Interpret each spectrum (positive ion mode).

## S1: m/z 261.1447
strong (>30%): 81.0341 [C5H5O+] 86.0970 [C5H12N+] 99.0446 [C5H7O2+] 197.0810 [C10H13O4+ (CH8N2O lost)]
medium (5-30%): 82.0375 84.0450 [C4H6NO+] 132.1021 [C6H14NO2+] 198.1124 [C10H16NO3+ (CH5NO2 lost)] 199.0861 244.1178 [C11H18NO5+ (NH3 lost)]
Call: Likely gamma-Glutamylleucine, CC(C)CC(NC(=O)CCC(N)C(=O)O)C(=O)O or a close isomer (C11H20N2O5, [M+H]+). Class: Carboxylic acids and derivatives. tR 163 s.
Candidates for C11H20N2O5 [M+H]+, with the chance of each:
- gamma-Glutamylleucine, CC(C)CC(NC(=O)CCC(N)C(=O)O)C(=O)O (0.29)
- CC(C)CC(NC(CCC(N)=O)C(=O)O)C(=O)O (0.06)
- gamma-Glu-Ile, CCC(C)C(NC(=O)CCC(N)C(=O)O)C(=O)O (0.05)
- not listed (0.60)

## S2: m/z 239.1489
strong (>30%): 89.0603 [C4H9O2+] 133.0861 [C6H13O3+]
medium (5-30%): 216.0546 239.1458
weak (<5%): 151.0968 177.1127 [C8H17O4+ (C2H6O2 lost)]
Call: [M+H]+ of C10H22O6, probably pentaethylene glycol, OCCOCCOCCOCCOCCO. Class: Organooxygen compounds. tR 148 s.
Candidates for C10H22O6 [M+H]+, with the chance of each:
- pentaethylene glycol, OCCOCCOCCOCCOCCO (0.83)
- not listed (0.17)

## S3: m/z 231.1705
strong (>30%): 86.0971 [C5H12N+] 132.1021 [C6H14NO2+ (C5H9NO lost)] 231.1735 [precursor]
medium (5-30%): 81.0706 [C6H9+] 93.0706 [C7H9+] 107.0858 [C8H11+] 109.1016 [C8H13+] 167.0712 185.1649 [C10H21N2O+ (CH2O2 lost)] 213.1629
Call: C11H23N2O3+; most likely C11H22N2O3 as [M+H]+. No structure assigned. Class: Carboxylic acids and derivatives. A better scan would help confirm this. tR 157 s.
Candidates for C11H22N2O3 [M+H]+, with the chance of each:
- 2-(5-aminopentanoylamino)-4-methylpentanoic acid, CC(C)CC(NC(=O)CCCCN)C(=O)O (0.15)
- not listed (0.85)

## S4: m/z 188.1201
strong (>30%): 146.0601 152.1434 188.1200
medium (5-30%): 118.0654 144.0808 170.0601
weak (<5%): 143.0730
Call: Best ion formula, uncertain: C10H19ClN+. tR 145 s.

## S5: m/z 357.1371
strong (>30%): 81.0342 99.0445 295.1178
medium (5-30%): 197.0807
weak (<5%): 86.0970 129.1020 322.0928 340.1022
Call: By mass alone: 99.0445 C5H7O2+, 81.0342 C5H5O+. Tentative formulas, best first: C17H25O6S+ 0.08. tR 131 s.

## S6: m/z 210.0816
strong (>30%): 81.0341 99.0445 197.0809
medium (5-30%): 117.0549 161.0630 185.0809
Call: By mass alone: 117.0549 C5H9O3+. tR 132 s.

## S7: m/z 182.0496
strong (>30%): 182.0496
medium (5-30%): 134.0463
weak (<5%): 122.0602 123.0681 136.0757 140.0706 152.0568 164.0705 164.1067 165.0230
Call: C6H8N5S+; most likely C6H7N5S as [M+H]+. No structure assigned. tR 140 s.

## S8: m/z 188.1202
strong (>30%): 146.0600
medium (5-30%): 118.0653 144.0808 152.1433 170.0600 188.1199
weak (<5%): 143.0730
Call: Best ion formula, uncertain: C10H19ClN+. Some main peaks are unassigned, so the spectrum may be mixed. tR 152 s.

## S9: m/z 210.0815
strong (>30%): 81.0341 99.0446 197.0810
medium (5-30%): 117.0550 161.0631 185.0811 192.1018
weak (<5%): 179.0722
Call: By mass alone: 117.0550 C5H9O3+. tR 138 s.

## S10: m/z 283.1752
strong (>30%): 89.0603 [C4H9O2+] 133.0861 [C6H13O3+]
medium (5-30%): 109.1016 [C8H13+] 136.0396 177.1127 [C8H17O4+] 265.1170 266.1016
weak (<5%): 88.0398 98.0971 247.0998
Call: [M+H]+ of C12H26O7, probably Hexaethylene glycol, OCCOCCOCCOCCOCCOCCO. Class: Organooxygen compounds. tR 160 s.
Candidates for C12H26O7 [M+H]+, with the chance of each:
- Hexaethylene glycol, OCCOCCOCCOCCOCCOCCO (0.81)
- not listed (0.19)

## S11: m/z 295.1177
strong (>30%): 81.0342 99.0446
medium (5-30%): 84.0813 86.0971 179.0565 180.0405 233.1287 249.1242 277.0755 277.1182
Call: By mass alone: 99.0446 C5H7O2+, 86.0971 C5H12N+, 84.0813 C5H10N+, 81.0342 C5H5O+. Possible markers: 86.0971 (leucine or isoleucine immonium). tR 132 s.

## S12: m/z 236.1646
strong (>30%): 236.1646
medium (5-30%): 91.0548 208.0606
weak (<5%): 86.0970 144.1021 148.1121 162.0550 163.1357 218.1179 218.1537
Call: C14H22NO2+; most likely C14H21NO2 as [M+H]+. No structure assigned. tR 160 s.

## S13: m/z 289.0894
strong (>30%): 289.0898 [precursor]
medium (5-30%): 231.0840 [C8H16NaO6+ (C2H2O2 lost)]
weak (<5%): 157.0835 [C6H14NaO3+]
Call: The ion is C10H18NaO8+. A better scan would help confirm this. tR 142 s.
Candidates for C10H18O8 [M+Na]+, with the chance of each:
- COCC1OC(OC)C(OCC(=O)O)C(O)C1O (0.07)
- COCC1OC(OC)C(O)C(OCC(=O)O)C1O (0.03)
- not listed (0.90)

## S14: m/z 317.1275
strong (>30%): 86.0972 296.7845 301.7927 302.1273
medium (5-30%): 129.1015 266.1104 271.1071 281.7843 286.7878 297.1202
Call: By mass alone: 86.0972 C5H12N+. Possible markers: 86.0972 (leucine or isoleucine immonium). tR 147 s.

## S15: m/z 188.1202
strong (>30%): 152.1435 [C10H18N+ (HCl lost)] 188.1202 [precursor]
medium (5-30%): 146.0601
weak (<5%): 84.0450 118.0654 124.1124 [C8H14N+ (C2H5Cl lost)] 126.0551 128.0709 144.0808 170.0632
Call: Tentatively 1-(chloromethyl)-2,3,4,6,7,8,9,9a-octahydro-1H-quinolizine, ClCC1CCCN2CCCCC12 (C10H18ClN, [M+H]+). tR 133 s.
Candidates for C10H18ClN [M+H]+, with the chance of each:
- 1-(chloromethyl)-2,3,4,6,7,8,9,9a-octahydro-1H-quinolizine, ClCC1CCCN2CCCCC12 (0.63)
- not listed (0.37)

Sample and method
Source given for the study: environmental samples
Acquired on: Q Exactive
Preparation in this study: Seawater dissolved organic matter extracted on PPL solid-phase cartridges; analysed by LC-MS/MS on a Q Exactive.
Setting: coastal survey (SMART)
Material: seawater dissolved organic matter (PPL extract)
Extract: PPL solid phase extraction
Dataset: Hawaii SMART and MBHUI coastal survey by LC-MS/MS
